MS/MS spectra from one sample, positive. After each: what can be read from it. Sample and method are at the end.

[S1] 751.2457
85.0290,14% [C4H5O2+] 105.0187,7% [C3H5O4+] 127.0391,8% [C6H7O3+] 165.0187,12% [C8H5O4+] 183.0296,5% [C8H7O5+] 221.0806,17% [C12H13O4+] 231.0498,4% [C9H11O7+] 239.0923,5% [C12H15O5+] 273.0761,12% [C15H13O5+] 285.0759,100% [C16H13O5+] 327.0863,5% [C18H15O6+] 333.8387,8% 341.1384,72% [C20H21O5+] 351.0865,5% [C20H15O6+]
Interpretation: Tentative composition C35H43O18+. Retention time: 323 s.

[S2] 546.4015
71.0863,33% [C5H11+] 85.1020,16% [C6H13+] 89.0603,96% 121.0653,19% [C8H9O+] 133.0863,100% 165.0915,29% [C10H13O2+] 177.1126,23% 209.1181,15% [C12H17O3+] 247.2056,24% [C17H27O+] 291.2318,58% [C19H31O2+] 333.8933,13% 335.2575,13% 403.2331,20% [C20H35O8+] 529.3724,30% [C29H53O8+]
Interpretation: Tentatively CCCCCCCCCc1ccc(OCCOCCOCCOCCOCCOCCOCCO)cc1 or a related isomer (C29H52O8, [M+NH4]+). Class: Benzene and substituted derivatives. Retention time: 432 s.
Ranked candidates for C29H52O8 [M+NH4]+: 0.21 CCCCCCCCCc1ccc(OCCOCCOCCOCCOCCOCCOCCO)cc1; 0.18 CCCCCCC(C)(C)c1ccc(OCCOCCOCCOCCOCCOCCOCCO)cc1; 0.61 none of these

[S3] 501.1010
61.9963,2% 105.8873,3% 185.0418,10% [C6H10NaO5+] 240.0256,3% 264.8175,2% 267.9203,2% 333.7956,5% 333.8340,5% 338.0394,9% [C16H11NaO7+•] 339.0479,34% [C16H12NaO7+] 462.3940,2% 501.1006,100% [C22H22NaO12+ (precursor)]
Interpretation: Tentatively Isorhamnetin-3-O-glucoside, COc1cc(-c2oc3cc(O)cc(O)c3c(=O)c2OC2OC(CO)C(O)C(O)C2O)ccc1O or a related isomer (C22H22O12, [M+Na]+). Class: Flavonoids. Retention time: 290 s.
Ranked candidates for C22H22O12 [M+Na]+: 0.62 Isorhamnetin-3-O-glucoside, COc1cc(-c2oc3cc(O)cc(O)c3c(=O)c2OC2OC(CO)C(O)C(O)C2O)ccc1O; 0.20 Rhamnetin 3-galactoside, COc1cc(O)c2c(=O)c(OC3OC(CO)C(O)C(O)C3O)c(-c3ccc(O)c(O)c3)oc2c1; 0.18 none of these

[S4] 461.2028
81.0705,27% [C6H9+] 85.0290,17% [C4H5O2+] 97.0290,16% [C5H5O2+] 123.1170,23% [C9H15+] 141.0185,16% [C6H5O4+] 147.1168,94% [C11H15+] 165.1276,100% [C11H17O+] 183.1383,20% [C11H19O2+] 229.1438,28% [C12H21O4+] 267.1597,20% [C15H23O4+] 285.1701,52% [C15H25O5+] 299.0915,23% 333.8093,26% 461.2006,22% [C21H33O11+ (precursor)]
Interpretation: Tentative composition C21H33O11+. Retention time: 323 s.

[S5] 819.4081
185.0210,10% [C9H6NaO3+] 204.9544,4% 228.0762,17% [C12H13NaO3+•] 335.1257,100% [C19H20NaO4+] 559.2000,4%
Interpretation: Tentative composition C48H60NaO10+. Retention time: 443 s.
Ranked candidates for C48H60O10 [M+Na]+: 0.14 Myriceric acid C, CC1(C)CCC2(C(=O)O)CCC3(COC(=O)C=Cc4ccc(O)c(O)c4)C(=CCC4C5(C)CCC(OC(=O)C=Cc6ccc(O)c(O)c6)C(C)(C)C5CCC43C)C2C1; 0.86 none of these

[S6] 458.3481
57.0708,12% [C4H9+] 71.0863,29% [C5H11+] 85.1019,17% [C6H13+] 89.0603,61% 121.0651,28% [C8H9O+] 133.0862,51% 165.0912,46% [C10H13O2+] 177.1124,10% 209.1178,20% [C12H17O3+] 247.2060,10% [C17H27O+] 291.2321,18% 315.1805,100% [C16H27O6+] 417.1672,29% 441.3218,27% [C25H45O6+]
Interpretation: Tentatively CCCCCCCCCc1ccc(OCCOCCOCCOCCOCCO)cc1 or a related isomer (C25H44O6, [M+NH4]+). Class: Benzene and substituted derivatives. Retention time: 441 s.
Ranked candidates for C25H44O6 [M+NH4]+: 0.28 CCCCCCC(C)(C)c1ccc(OCCOCCOCCOCCOCCO)cc1; 0.14 CCCCCCCCCc1ccc(OCCOCCOCCOCCOCCO)cc1; 0.58 none of these

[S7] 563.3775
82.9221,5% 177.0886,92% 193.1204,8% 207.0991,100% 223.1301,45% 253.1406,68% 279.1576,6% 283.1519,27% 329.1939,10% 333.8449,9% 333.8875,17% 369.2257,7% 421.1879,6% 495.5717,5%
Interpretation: Candidate ion formulas, none certain: C27H56NaO10+ 0.26. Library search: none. Retention time: 355 s.

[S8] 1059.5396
85.0293,22% [C4H5O2+] 141.0182,44% [C6H5O4+] 159.0288,28% [C6H7O5+] 189.1639,8% [C14H21+] 201.1638,10% [C15H21+] 203.1792,13% [C15H23+] 217.1952,11% [C16H25+] 317.0499,8% [C12H13O10+] 333.9426,8% 333.9853,13% 405.3507,21% [C30H45+] 423.3622,100% [C30H47O+] 581.3840,8% 746.2651,10%
Interpretation: Likely formula C52H82O22 ([M+H]+, ion C52H83O22+). Retention time: 391 s.

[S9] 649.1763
107.0496,78% [C7H7O+] 259.0601,31% [C14H11O5+] 301.0707,47% [C16H13O6+] 343.0810,30% [C18H15O7+] 353.1019,34% [C20H17O6+] 365.1016,37% [C21H17O6+] 395.1114,19% [C22H19O7+] 407.1127,100% [C23H19O7+] 419.1123,34% [C24H19O7+] 431.1126,54% 449.1234,72% [C25H21O8+] 461.1229,21% 491.1345,21% [C27H23O9+] 517.1349,29% [C25H25O12+]
Interpretation: Likely formula C30H32O16 ([M+H]+, ion C30H33O16+). Retention time: 279 s.

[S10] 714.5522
60.0452,2% 109.1015,2% 121.1010,3% 233.2263,4% [C17H29+] 245.2267,7% [C18H29+] 250.2529,8% [C17H32N+] 262.2532,100% [C18H32N+] 272.2599,7% [C16H34NO2+] 280.2637,9% [C18H34NO+] 504.4790,4% 516.4772,25% [C34H62NO2+] 518.4940,6% [C34H64NO2+] 534.4882,16% [C34H64NO3+] 573.4923,3%
Interpretation: Tentatively the lipid HexCer 34:2;O3 (C40H75NO9, [M+H]+). Retention time: 450 s.

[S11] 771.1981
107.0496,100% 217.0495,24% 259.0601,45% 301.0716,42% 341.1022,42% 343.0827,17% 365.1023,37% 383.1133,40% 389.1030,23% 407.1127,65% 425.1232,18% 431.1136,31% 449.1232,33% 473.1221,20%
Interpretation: Small ions: 107.0496 C7H7O+. No confident formula. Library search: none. Retention time: 295 s.

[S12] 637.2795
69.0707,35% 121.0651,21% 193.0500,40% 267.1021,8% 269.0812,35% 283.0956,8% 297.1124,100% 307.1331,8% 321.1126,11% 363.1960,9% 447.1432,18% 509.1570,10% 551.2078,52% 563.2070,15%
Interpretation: Candidate ion formulas, none certain: C39H41O8+ 0.77. If right, neutral C39H40O8, [M+H]+. If C39H41O8+: peaks explained: 563.2070 C35H31O7+, 551.2078 C34H31O7+, 447.1432 C26H23O7+, 363.1960 C24H27O3+, 321.1126 C20H17O4+, 307.1331 C20H19O3+, 297.1124 C18H17O4+, 283.0956 C17H15O4+, 269.0812 C16H13O4+, 267.1021 C17H15O3+, 193.0500 C10H9O4+, 121.0651 C8H9O+, 69.0707 C5H9+. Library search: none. Retention time: 456 s.

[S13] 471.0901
185.0423,11% [C6H10NaO5+] 308.0292,6% [C15H9NaO6+•] 309.0371,22% [C15H10NaO6+] 471.0902,100% [C21H20NaO11+ (precursor)]
Interpretation: Likely Kaempferol-3-O-glucoside, O=c1c(OC2OC(CO)C(O)C(O)C2O)c(-c2ccc(O)cc2)oc2cc(O)cc(O)c12 or a close isomer (C21H20O11, [M+Na]+). Class: Flavonoids. Retention time: 286 s.
Ranked candidates for C21H20O11 [M+Na]+: 0.82 Kaempferol-3-O-glucoside, O=c1c(OC2OC(CO)C(O)C(O)C2O)c(-c2ccc(O)cc2)oc2cc(O)cc(O)c12; 0.04 kaempferol 3-O-glucofuranoside, O=c1c(OC2OC(C(O)CO)C(O)C2O)c(-c2ccc(O)cc2)oc2cc(O)cc(O)c12; 0.14 none of these

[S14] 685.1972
107.0496,100% [C7H7O+] 259.0609,30% [C14H11O5+] 301.0709,39% [C16H13O6+] 341.1023,54% [C19H17O6+] 353.1029,21% [C20H17O6+] 365.1024,41% [C21H17O6+] 383.1124,48% [C21H19O7+] 395.1133,37% [C22H19O7+] 407.1128,86% 419.1134,21% 425.1215,24% [C23H21O8+] 431.1139,29% 449.1254,37% 461.1255,23%
Interpretation: Likely formula C30H36O18 ([M+H]+, ion C30H37O18+). Retention time: 280 s.
Ranked candidates for C30H36O18 [M+H]+: 0.11 O=C(O)CC(=O)OCC1OC(c2c(O)c(C(=O)CCc3ccc(O)cc3)c(O)c(C3OC(CO)C(O)C(O)C3O)c2O)C(O)C(O)C1O (in silico); 0.89 none of these

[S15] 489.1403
163.0391,14% [C9H7O3+] 205.0495,2% 241.0859,100% [C15H13O3+] 253.0861,4% 265.0860,3% 283.0965,12% [C17H15O4+] 307.0966,7% [C19H15O4+] 331.0964,3% 349.1071,7% [C21H17O5+] 453.1190,4% 489.1387,3% [C24H25O11+ (precursor)]
Interpretation: Likely formula C24H24O11 ([M+H]+, ion C24H25O11+). Retention time: 333 s.

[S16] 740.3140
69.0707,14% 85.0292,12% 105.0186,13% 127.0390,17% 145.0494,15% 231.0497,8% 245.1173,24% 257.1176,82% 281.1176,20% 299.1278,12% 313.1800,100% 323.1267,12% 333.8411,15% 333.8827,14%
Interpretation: Small ions: 105.0186 C3H5O4+, 85.0292 C4H5O2+, 69.0707 C5H9+. Candidate ion formulas, none certain: C35H50NO16+ 0.50. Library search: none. Retention time: 343 s.

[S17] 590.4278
57.0708,16% [C4H9+] 71.0862,27% [C5H11+] 85.1018,28% [C6H13+] 89.0603,100% 121.0651,13% [C8H9O+] 133.0861,90% 165.0914,22% [C10H13O2+] 177.1128,24% 209.1177,13% [C12H17O3+] 247.2061,32% [C17H27O+] 291.2312,69% [C19H31O2+] 333.9588,22% 447.2646,11% 573.3999,19% [C31H57O9+]
Interpretation: Tentatively CCCCCCCCCc1ccc(OCCOCCOCCOCCOCCOCCOCCOCCO)cc1 or a related isomer (C31H56O9, [M+NH4]+). Class: Phenol ethers. Retention time: 410 s.
Ranked candidates for C31H56O9 [M+NH4]+: 0.30 CCCCCCCCCc1ccc(OCCOCCOCCOCCOCCOCCOCCOCCO)cc1; 0.20 CCCCCCC(C)(C)c1ccc(OCCOCCOCCOCCOCCOCCOCCOCCO)cc1; 0.50 none of these

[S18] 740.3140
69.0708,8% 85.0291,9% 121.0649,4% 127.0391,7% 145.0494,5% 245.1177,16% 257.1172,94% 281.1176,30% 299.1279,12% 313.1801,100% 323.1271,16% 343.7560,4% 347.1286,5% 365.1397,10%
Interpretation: Small ions: 127.0391 C6H7O3+, 85.0291 C4H5O2+, 69.0708 C5H9+. No confident formula. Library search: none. Retention time: 320 s.

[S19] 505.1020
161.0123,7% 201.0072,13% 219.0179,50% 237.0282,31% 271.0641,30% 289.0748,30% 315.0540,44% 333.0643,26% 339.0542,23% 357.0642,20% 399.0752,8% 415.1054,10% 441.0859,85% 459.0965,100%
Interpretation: Precursor loses CH2O2 to 459.0965, CH2O2 + H2O to 441.0859. Candidate ion formulas, none certain: C20H27O11P2+ 0.63; C21H21N4O9S+ 0.29. If right, neutral C20H26O11P2, [M+H]+. If C20H27O11P2+: assigned ions: 459.0965 C19H25O9P2+, 441.0859 C19H23O8P2+, 415.1054 C18H25O7P2+, 399.0752 C17H21O7P2+, 357.0642 C15H19O6P2+, 339.0542 C15H17O5P2+, 333.0643 C13H19O6P2+, 315.0540 C13H17O5P2+, 289.0748 C12H19O4P2+, 271.0641 C12H17O3P2+, 237.0282 C4H15O7P2+, 219.0179 C4H13O6P2+, 201.0072 C4H11O5P2+, 161.0123 C2H11O4P2+. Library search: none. Retention time: 315 s.

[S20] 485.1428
186.8977,2% 227.0525,4% [C8H12NaO6+] 237.0887,8% [C14H14NaO2+] 246.0316,2% 248.2606,2% 271.0421,10% [C9H12NaO8+] 378.1746,3% 399.1421,8% [C20H24NaO7+] 441.1521,38% [C22H26NaO8+] 485.1422,100% [C23H26NaO10+ (precursor)]
Interpretation: Likely formula C23H26O10 ([M+Na]+, ion C23H26NaO10+). Retention time: 349 s.

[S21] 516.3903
86.0971,1% 104.1075,42% [C5H14NO+] 132.1022,10% [C6H14NO2+] 153.0028,1% 171.0144,5% 178.1078,4% [C7H16NO4+] 239.1133,2% [C9H19O7+] 262.2527,4% [C18H32N+] 283.0984,1% 391.3084,2% 475.3985,6% 499.8892,1% 516.3901,100% [C28H54NO7+ (precursor)]
Interpretation: Tentatively LDGCC 18:1, CCCCCCCCC=CCCCCCCCC(=O)OCC(O)COC(OCC[N+](C)(C)C)C(=O)[O-] or a related isomer (C28H53NO7, [M+H]+). This scan alone may not settle the call. Retention time: 450 s.
Ranked candidates for C28H53NO7 [M+H]+: 0.58 LDGCC 18:1, CCCCCCCCC=CCCCCCCCC(=O)OCC(O)COC(OCC[N+](C)(C)C)C(=O)[O-]; 0.42 none of these

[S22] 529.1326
101.9245,3% 263.0681,31% [C15H12NaO3+] 271.0424,4% [C9H12NaO8+] 281.0789,5% [C15H14NaO4+] 366.0529,4% 425.1216,27% 467.1319,30% [C23H24NaO9+] 511.1219,100% [C24H24NaO11+] 527.2478,4% 529.1342,17% [C24H26NaO12+ (precursor)]
Interpretation: Likely formula C24H26O12 ([M+Na]+, ion C24H26NaO12+). Retention time: 334 s.

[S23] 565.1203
85.0288,5% [C4H5O2+] 97.0285,3% 127.0392,7% [C6H7O3+] 159.0290,4% 317.0659,100% [C16H13O7+] 401.1422,20% 529.0500,2%
Interpretation: Likely Isorhamnetin 3-(6''-malonylglucoside), COc1cc(-c2oc3cc(O)cc(O)c3c(=O)c2OC2OC(COC(=O)CC(=O)O)C(O)C(O)C2O)ccc1O or a close isomer (C25H24O15, [M+H]+). Class: Flavonoids. Retention time: 312 s.
Ranked candidates for C25H24O15 [M+H]+: 0.47 Isorhamnetin 3-(6''-malonylglucoside), COc1cc(-c2oc3cc(O)cc(O)c3c(=O)c2OC2OC(COC(=O)CC(=O)O)C(O)C(O)C2O)ccc1O; 0.53 none of these

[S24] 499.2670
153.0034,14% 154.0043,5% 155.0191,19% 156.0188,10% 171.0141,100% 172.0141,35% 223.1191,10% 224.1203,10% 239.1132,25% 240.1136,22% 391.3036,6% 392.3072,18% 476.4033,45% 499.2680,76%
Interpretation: The ion is C27H40NaO7+. This ion alone may not settle the call. Retention time: 450 s.

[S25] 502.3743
57.0707,13% [C4H9+] 71.0863,42% [C5H11+] 85.1018,27% [C6H13+] 89.0603,100% 121.0652,28% [C8H9O+] 133.0862,95% 165.0913,42% [C10H13O2+] 177.1124,27% 209.1169,22% [C12H17O3+] 247.2062,22% [C17H27O+] 291.2320,57% 359.2065,57% [C18H31O7+] 461.1937,14% 485.3475,35% [C27H49O7+]
Interpretation: Tentatively CCCCCCCCCc1ccc(OCCOCCOCCOCCOCCOCCO)cc1 or a related isomer (C27H48O7, [M+NH4]+). Class: Benzene and substituted derivatives. Retention time: 442 s.
Ranked candidates for C27H48O7 [M+NH4]+: 0.21 CCCCCCC(C)(C)c1ccc(OCCOCCOCCOCCOCCOCCO)cc1; 0.14 CCCCCCCCCc1ccc(OCCOCCOCCOCCOCCOCCO)cc1; 0.65 none of these

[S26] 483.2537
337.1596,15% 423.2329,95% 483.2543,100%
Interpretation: Precursor loses C2H4O2 to 423.2329. Candidate ion formulas, none certain: C32H35O4+ 0.67; C20H39N2O11+ 0.18. If right, neutral C32H34O4, [M+H]+. If C32H35O4+: peaks explained: 423.2329 C30H31O2+, 337.1596 C25H21O+. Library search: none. Retention time: 458 s.

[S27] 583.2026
105.0703,49% [C8H9+ from *CCc1ccccc1] 313.1072,44% [C18H17O5+] 325.1071,53% [C19H17O5+] 337.1072,80% 349.1075,65% 367.1178,71% 379.1178,100% 391.1177,90% 403.1176,72% [C24H19O6+] 415.1396,71% [C22H23O8+] 433.1283,55% [C25H21O7+] 445.1283,41% 463.1390,37% [C26H23O8+] 481.1498,41% [C26H25O9+]
Interpretation: Likely O=C(CCc1ccccc1)c1c(O)c(C2OC(CO)C(O)C(O)C2O)c(O)c(C2OC(CO)C(O)C(O)C2O)c1O (C27H34O14, [M+H]+). Class: Linear 1,3-diarylpropanoids. Retention time: 307 s.
Ranked candidates for C27H34O14 [M+H]+: 0.76 O=C(CCc1ccccc1)c1c(O)c(C2OC(CO)C(O)C(O)C2O)c(O)c(C2OC(CO)C(O)C(O)C2O)c1O; 0.24 none of these

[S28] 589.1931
121.0652,4% [C8H9O+] 165.0185,12% [C8H5O4+] 183.0292,8% [C8H7O5+] 219.0655,3% 221.0809,20% [C12H13O4+] 239.0917,2% 273.0760,6% [C15H13O5+] 285.0759,100% [C16H13O5+] 323.1276,6% [C20H19O4+] 341.1388,65% [C20H21O5+]
Interpretation: Tentatively CC(C)=CCc1c(OC2OC(COC(=O)CC(=O)O)C(O)C(O)C2O)cc(O)c2c1OC(c1ccc(O)cc1)CC2=O or a related isomer (C29H32O13, [M+H]+). Class: Flavonoids. Retention time: 362 s.
Ranked candidates for C29H32O13 [M+H]+: 0.17 CC(C)=CCc1c(OC2OC(COC(=O)CC(=O)O)C(O)C(O)C2O)cc(O)c2c1OC(c1ccc(O)cc1)CC2=O; 0.83 none of these

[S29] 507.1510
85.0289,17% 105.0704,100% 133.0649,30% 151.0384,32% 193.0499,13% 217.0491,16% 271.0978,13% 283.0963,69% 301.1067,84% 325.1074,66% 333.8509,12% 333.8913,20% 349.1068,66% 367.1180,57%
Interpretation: Candidate ion formulas, none certain: C24H27O12+ 0.57. If C24H27O12+: peaks explained: 367.1180 C21H19O6+, 349.1068 C21H17O5+, 325.1074 C19H17O5+, 301.1067 C17H17O5+, 283.0963 C17H15O4+, 271.0978 C16H15O4+, 217.0491 C12H9O4+, 193.0499 C10H9O4+, 151.0384 C8H7O3+, 133.0649 C9H9O+, 105.0704 C8H9+, 85.0289 C4H5O2+. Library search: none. Retention time: 355 s.

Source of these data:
Sample origin: Glycyrrhiza glabra
Mass spectrometer: Orbitrap Fusion
Study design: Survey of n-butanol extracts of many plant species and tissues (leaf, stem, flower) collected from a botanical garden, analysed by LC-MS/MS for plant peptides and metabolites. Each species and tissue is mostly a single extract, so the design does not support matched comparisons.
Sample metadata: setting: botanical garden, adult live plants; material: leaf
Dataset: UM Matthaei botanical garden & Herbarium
Keywords: Plant peptides
